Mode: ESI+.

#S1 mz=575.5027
77.9068 6
81.0700 48 C6H9+
83.0856 11 C6H11+
85.1010 9 C6H13+
95.0854 37 C7H11+
109.1011 29 C8H13+
123.1163 6 C9H15+
137.1610 6
146.1447 7
152.0291 5
419.0779 7
575.5041 100 C37H67O4+ (precursor)
Call: Ion formula probably C37H67O4+. This spectrum alone may not be enough to confirm it. Observed at 7.0 min.

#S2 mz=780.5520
81.0705 5 C6H9+
86.0965 24 C5H12N+
146.9821 22
155.0657 4
184.0736 100 C5H15NO4P+
325.6554 4
536.7783 4
597.4799 10
628.8165 5
Call: Likely the lipid PC 36:5 (C44H78NO8P, [M+H]+). Observed at 7.0 min.

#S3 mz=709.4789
79.0543 1
81.0701 15 C6H9+
83.0857 4
85.1012 4 C6H13+
93.0699 2
95.0856 13 C7H11+
97.1013 2
107.0854 1
109.1010 5 C8H13+
123.1168 2
134.9819 97 CH5NaO4P+
354.9342 1
453.2390 4 C22H39NaO6P+
533.7693 1
575.5042 23
597.4859 100
709.4785 31 C38H71NaO8P+ (precursor)
Call: Ion C38H71NaO8P+, likely [M+Na]+ of C38H71O8P; structure open. Class: Glycerophospholipids. Observed at 7.0 min.
Ranked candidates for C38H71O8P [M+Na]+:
CCCCCC=CCC=CCCCCCCCC(=O)OC(COC(=O)CCCCCCCCCCCCCCC)COP(=O)(O)OC, p=30%
CCCCCC=CCC=CCCCCCCCC(=O)OCC(COP(=O)(O)OC)OC(=O)CCCCCCCCCCCCCCC (in silico), p=5%
CCCCCCC=CCC=CCCCCCCCC(=O)OC(COC(=O)CCCCCCCCCCCCCC)COP(=O)(O)OC, p=4%
CCCCCC=CCC=CCCCCCCCCCC(=O)OC(COC(=O)CCCCCCCCCCCCC)COP(=O)(O)OC, p=3%
other, p=58%

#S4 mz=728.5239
79.0544 5 C6H7+
81.0701 26 C6H9+
83.0856 4 C6H11+
91.0543 4
93.0701 8 C7H9+
95.0856 22 C7H11+
97.1011 2
105.0698 3
107.0857 8 C8H11+
109.1013 11 C8H13+
119.0860 4
121.1013 6 C9H13+
123.1168 7 C9H15+
133.1015 4 C10H13+
135.1168 3
137.1325 3
147.1169 4
161.1327 3
169.0263 8 C4H10O5P+
263.2370 6 C18H31O+
337.2744 5 C21H37O3+
599.5039 100 C39H67O4+
Call: [M+NH4]+ of C40H71O8P; probably CCCCCC=CCC=CCCCCCCCC(=O)OCC(COP(=O)(O)OC)OC(=O)CCCCCCCC=CCC=CCCCCC or a near isomer. Class: Glycerophospholipids. Observed at 7.0 min.
Ranked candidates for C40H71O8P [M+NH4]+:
CCCCCC=CCC=CCCCCCCCC(=O)OCC(COP(=O)(O)OC)OC(=O)CCCCCCCC=CCC=CCCCCC, p=74%
CCC=CCC=CCC=CCCCCCCCCCC(=O)OC(COC(=O)CCCCCCCC=CCCCCCC)COP(=O)(O)OC, p=3%
other, p=23%

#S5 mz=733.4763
79.0545 4 C6H7+
81.0701 13 C6H9+
83.0857 2
93.0701 4
95.0856 13 C7H11+
97.1012 1
107.0857 1
109.1013 4 C8H13+
119.0858 1
121.1011 2
123.1161 3
133.1019 2
134.9818 71 CH5NaO4P+
147.1166 1
305.8123 1
453.2397 7
471.2482 1
576.5062 4
599.5024 16
609.9503 1
621.4859 100
733.4759 31 C40H71NaO8P+ (precursor)
Call: Ion formula probably C40H71NaO8P+. Class: Glycerophospholipids. Observed at 7.0 min.

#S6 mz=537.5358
281.2951 31 C18H37N2+
282.2789 100 C18H36NO+
299.3056 19 C18H39N2O+
537.5400 8 C34H69N2O2+ (precursor)
Call: [M+H]+ of C34H68N2O2; probably N-[2-(hexadecanoylamino)ethyl]hexadecanamide, CCCCCCCCCCCCCCCC(=O)NCCNC(=O)CCCCCCCCCCCCCCC or a near isomer. Class: Fatty Acyls. Observed at 7.1 min.
Ranked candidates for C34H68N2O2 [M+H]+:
N-[2-(hexadecanoylamino)ethyl]hexadecanamide, CCCCCCCCCCCCCCCC(=O)NCCNC(=O)CCCCCCCCCCCCCCC, p=73%
2-hexyl-N-[2-(2-hexyldecanoylamino)ethyl]decanamide, CCCCCCCCC(CCCCCC)C(=O)NCCNC(=O)C(CCCCCC)CCCCCCCC, p=4%
other, p=23%

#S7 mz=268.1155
87.0442 41 C4H7O2+
90.9768 35
97.1010 1
101.0598 55 C5H9O2+
112.0761 1
158.9650 10
172.0969 72 C8H14NO3+ loss of C3H5NaO2
186.1126 100 C9H16NO3+ loss of C2H3NaO2
194.0795 3
208.0952 2
268.1147 25 C11H19NNaO5+ (precursor)
Call: Ion C11H19NNaO5+, likely [M+Na]+ of C11H19NO5; structure open. Class: Carboxylic acids and derivatives. Another ion of the same compound would help confirm this. Observed at 7.1 min.

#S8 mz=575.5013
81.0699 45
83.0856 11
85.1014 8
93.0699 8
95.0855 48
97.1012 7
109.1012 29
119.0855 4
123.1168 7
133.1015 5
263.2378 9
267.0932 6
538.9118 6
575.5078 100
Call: Ranked ion formulas (unconfirmed): C37H67O4+, score 0.27; C32H67N2O6+, score 0.19. Fragments with one fitting formula: 133.1015 C10H13+, 123.1168 C9H15+, 119.0855 C9H11+, 109.1012 C8H13+, 97.1012 C7H13+, 95.0855 C7H11+, 93.0699 C7H9+, 85.1014 C6H13+, 83.0856 C6H11+, 81.0699 C6H9+. Observed at 7.1 min.

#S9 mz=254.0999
86.0601 3
87.0442 55 C4H7O2+
101.0597 2
172.0970 100 C8H14NO3+ loss of C2H3NaO2
186.1129 3
194.0788 5 C8H13NNaO3+ loss of C2H4O2
254.0999 12 C10H17NNaO5+ (precursor)
Call: Tentatively 2-[acetyl(2-acetyloxyethyl)amino]ethyl acetate, CC(=O)OCCN(CCOC(C)=O)C(C)=O (C10H17NO5, [M+Na]+). Class: Carboxylic acids and derivatives. Observed at 7.1 min.
Ranked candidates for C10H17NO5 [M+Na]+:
2-[acetyl(2-acetyloxyethyl)amino]ethyl acetate, CC(=O)OCCN(CCOC(C)=O)C(C)=O, p=65%
other, p=35%

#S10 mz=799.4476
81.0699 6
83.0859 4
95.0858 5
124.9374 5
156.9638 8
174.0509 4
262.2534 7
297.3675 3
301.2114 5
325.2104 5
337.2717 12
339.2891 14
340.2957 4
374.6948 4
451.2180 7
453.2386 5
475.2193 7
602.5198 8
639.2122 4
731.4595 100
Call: Fragments with one fitting formula: 95.0858 C7H11+, 81.0699 C6H9+. Observed at 7.1 min.

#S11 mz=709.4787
81.0701 16 C6H9+
83.0858 3
85.1014 3
93.0702 2
95.0856 12 C7H11+
97.1013 2
109.1014 7 C8H13+
123.1174 2
133.1016 1
134.9818 97 CH5NaO4P+
185.1795 1
210.0448 1
239.2379 1
453.2368 5 C22H39NaO6P+
540.4548 1
575.5063 23 C37H67O4+
597.4859 100
709.4786 36 C38H71NaO8P+ (precursor)
Call: Ion C38H71NaO8P+, likely [M+Na]+ of C38H71O8P; structure open. Class: Glycerophospholipids. Observed at 7.1 min.
Ranked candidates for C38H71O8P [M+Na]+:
CCCCCC=CCC=CCCCCCCCC(=O)OC(COC(=O)CCCCCCCCCCCCCCC)COP(=O)(O)OC, p=30%
CCCCCC=CCC=CCCCCCCCC(=O)OCC(COP(=O)(O)OC)OC(=O)CCCCCCCCCCCCCCC (in silico), p=5%
CCCCCCC=CCC=CCCCCCCCC(=O)OC(COC(=O)CCCCCCCCCCCCCC)COP(=O)(O)OC, p=4%
CCCCCC=CCC=CCCCCCCCCCC(=O)OC(COC(=O)CCCCCCCCCCCCC)COP(=O)(O)OC, p=3%
other, p=58%

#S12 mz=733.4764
79.0545 4 C6H7+
81.0701 18 C6H9+
83.0856 5 C6H11+
91.0544 2
93.0698 6 C7H9+
95.0857 16 C7H11+
97.1014 2
105.0700 2
107.0854 5 C8H11+
109.1012 7 C8H13+
121.1012 2
123.1167 4 C9H15+
133.1006 2
134.9818 90 CH5NaO4P+
135.1167 3
147.1167 1
263.2370 2
453.2359 7 C22H39NaO6P+
576.5060 5
599.5040 21
621.4861 100
733.4769 46 C40H71NaO8P+ (precursor)
Call: Ion formula probably C40H71NaO8P+. Observed at 7.1 min.

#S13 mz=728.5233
79.0544 8 C6H7+
81.0701 29 C6H9+
83.0857 7 C6H11+
91.0543 4
93.0699 9 C7H9+
95.0856 23 C7H11+
97.1013 3
105.0700 4 C8H9+
107.0857 6 C8H11+
109.1012 10 C8H13+
119.0856 4
121.1014 7 C9H13+
123.1169 6 C9H15+
133.1015 5 C10H13+
135.1170 4 C10H15+
147.1170 4
169.0262 6 C4H10O5P+
175.1484 3
245.2264 3
263.2369 6 C18H31O+
337.2743 4
599.5040 100 C39H67O4+
Call: [M+NH4]+ of C40H71O8P; probably CCCCCC=CCC=CCCCCCCCC(=O)OCC(COP(=O)(O)OC)OC(=O)CCCCCCCC=CCC=CCCCCC or a near isomer. Class: Glycerophospholipids. Observed at 7.1 min.
Ranked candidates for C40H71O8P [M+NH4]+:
CCCCCC=CCC=CCCCCCCCC(=O)OCC(COP(=O)(O)OC)OC(=O)CCCCCCCC=CCC=CCCCCC, p=74%
CCC=CCC=CCC=CCCCCCCCCCC(=O)OC(COC(=O)CCCCCCCC=CCCCCCC)COP(=O)(O)OC, p=3%
other, p=23%

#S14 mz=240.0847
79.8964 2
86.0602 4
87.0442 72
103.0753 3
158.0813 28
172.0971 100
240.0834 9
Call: Ranked ion formulas (unconfirmed): C9H15NNaO5+, score 0.21. Fragments with one fitting formula: 172.0971 C8H14NO3+, 158.0813 C7H12NO3+, 87.0442 C4H7O2+. Observed at 7.2 min.

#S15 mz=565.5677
281.2948 29 C18H37N2+
282.2789 91 C18H36NO+
299.3058 18 C18H39N2O+
309.2915 2
309.3262 31 C20H41N2+
310.3100 100 C20H40NO+
327.3366 20 C20H43N2O+
565.5658 13 C36H73N2O2+ (precursor)
Call: [M+H]+ of C36H72N2O2; probably N-[2-(hexadecanoylamino)ethyl]octadecanamide, CCCCCCCCCCCCCCCCCC(=O)NCCNC(=O)CCCCCCCCCCCCCCC or a near isomer. Class: Fatty Acyls. Observed at 7.2 min.
Ranked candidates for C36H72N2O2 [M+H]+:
N-[2-(hexadecanoylamino)ethyl]octadecanamide, CCCCCCCCCCCCCCCCCC(=O)NCCNC(=O)CCCCCCCCCCCCCCC, p=73%
other, p=27%

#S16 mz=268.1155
86.0601 2
87.0442 47 C4H7O2+
90.9767 34
98.9842 2
101.0598 53 C5H9O2+
158.9643 9
172.0970 64 C8H14NO3+ loss of C3H5NaO2
186.1126 100 C9H16NO3+ loss of C2H3NaO2
194.0789 2
208.0939 2
251.0408 1
268.1150 24 C11H19NNaO5+ (precursor)
Call: Ion C11H19NNaO5+, likely [M+Na]+ of C11H19NO5; structure open. Class: Carboxylic acids and derivatives. Another ion of the same compound would help confirm this. Observed at 7.2 min.

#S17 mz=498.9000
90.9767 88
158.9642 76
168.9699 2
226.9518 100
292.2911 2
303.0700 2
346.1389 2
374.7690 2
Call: Likely salt cluster ion: C7H3O10F6Na6+. Observed at 7.2 min.

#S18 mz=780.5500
84.9060 4
86.0965 20 C5H12N+
96.0431 4
114.8761 5
123.9782 4
146.9819 39
184.0736 100 C5H15NO4P+
334.2235 5
597.4871 8
780.5536 8 C44H79NO8P+ (precursor)
Call: Likely the lipid PC 36:5 (C44H78NO8P, [M+H]+). Observed at 7.2 min.

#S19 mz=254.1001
86.0601 3
87.0442 59 C4H7O2+
101.0600 2
112.0759 1
172.0970 100 C8H14NO3+ loss of C2H3NaO2
186.1128 4
194.0791 6 C8H13NNaO3+ loss of C2H4O2
254.0995 12 C10H17NNaO5+ (precursor)
Call: Tentatively 2-[acetyl(2-acetyloxyethyl)amino]ethyl acetate, CC(=O)OCCN(CCOC(C)=O)C(C)=O (C10H17NO5, [M+Na]+). Class: Carboxylic acids and derivatives. Observed at 7.2 min.
Ranked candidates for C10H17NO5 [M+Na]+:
2-[acetyl(2-acetyloxyethyl)amino]ethyl acetate, CC(=O)OCCN(CCOC(C)=O)C(C)=O, p=65%
other, p=35%

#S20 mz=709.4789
79.0544 1
81.0700 12 C6H9+
83.0858 4 C6H11+
85.1012 4
93.0703 1
95.0857 12 C7H11+
97.1014 2
109.1012 6 C8H13+
123.1167 4 C9H15+
133.1013 2
134.9819 91 CH5NaO4P+
239.2384 1
294.9393 1
380.1672 1
424.6551 1
453.2381 7 C22H39NaO6P+
575.5050 20 C37H67O4+
597.4861 100
665.8242 1
709.4790 37 C38H71NaO8P+ (precursor)
Call: Ion C38H71NaO8P+, likely [M+Na]+ of C38H71O8P; structure open. Class: Glycerophospholipids. Observed at 7.2 min.
Ranked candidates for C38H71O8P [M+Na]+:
CCCCCC=CCC=CCCCCCCCC(=O)OC(COC(=O)CCCCCCCCCCCCCCC)COP(=O)(O)OC, p=30%
CCCCCC=CCC=CCCCCCCCC(=O)OCC(COP(=O)(O)OC)OC(=O)CCCCCCCCCCCCCCC (in silico), p=5%
CCCCCCC=CCC=CCCCCCCCC(=O)OC(COC(=O)CCCCCCCCCCCCCC)COP(=O)(O)OC, p=4%
CCCCCC=CCC=CCCCCCCCCCC(=O)OC(COC(=O)CCCCCCCCCCCCC)COP(=O)(O)OC, p=3%
other, p=58%

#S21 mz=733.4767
79.0542 4
81.0701 18 C6H9+
83.0856 2
91.0542 4
93.0698 5 C7H9+
95.0856 12 C7H11+
97.1010 2
105.0700 2
107.0858 1
109.1011 7 C8H13+
119.0858 2
121.1013 4
123.1167 2
133.1007 1
134.9818 86 CH5NaO4P+
149.1330 1
337.2339 2
453.2336 8
576.5045 5
599.5044 18
621.4859 100
733.4793 34 C40H71NaO8P+ (precursor)
Call: Ion formula probably C40H71NaO8P+. Class: Glycerophospholipids. Observed at 7.2 min.

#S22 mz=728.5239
79.0545 6 C6H7+
81.0701 26 C6H9+
83.0858 4 C6H11+
91.0541 4
93.0700 7 C7H9+
95.0857 24 C7H11+
97.1011 2
105.0699 3
107.0855 5 C8H11+
109.1014 13 C8H13+
121.1012 7 C9H13+
123.1169 7 C9H15+
133.1008 5 C10H13+
135.1166 3
161.1325 2
169.0261 7 C4H10O5P+
245.2267 3
263.2369 6 C18H31O+
319.2626 3
337.2735 4 C21H37O3+
447.3463 3
599.5043 100 C39H67O4+
Call: [M+NH4]+ of C40H71O8P; probably CCCCCC=CCC=CCCCCCCCC(=O)OCC(COP(=O)(O)OC)OC(=O)CCCCCCCC=CCC=CCCCCC or a near isomer. Class: Glycerophospholipids. Observed at 7.3 min.
Ranked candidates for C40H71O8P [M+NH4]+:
CCCCCC=CCC=CCCCCCCCC(=O)OCC(COP(=O)(O)OC)OC(=O)CCCCCCCC=CCC=CCCCCC, p=74%
CCC=CCC=CCC=CCCCCCCCCCC(=O)OC(COC(=O)CCCCCCCC=CCCCCCC)COP(=O)(O)OC, p=3%
other, p=23%

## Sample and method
Source: Zea mays, Bacillus subtilis
Mass spectrometer: Q-Exactive
Preparation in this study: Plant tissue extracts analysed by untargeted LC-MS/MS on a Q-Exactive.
Material: root
Time: time point T3
Data set: Corn Time Laps II
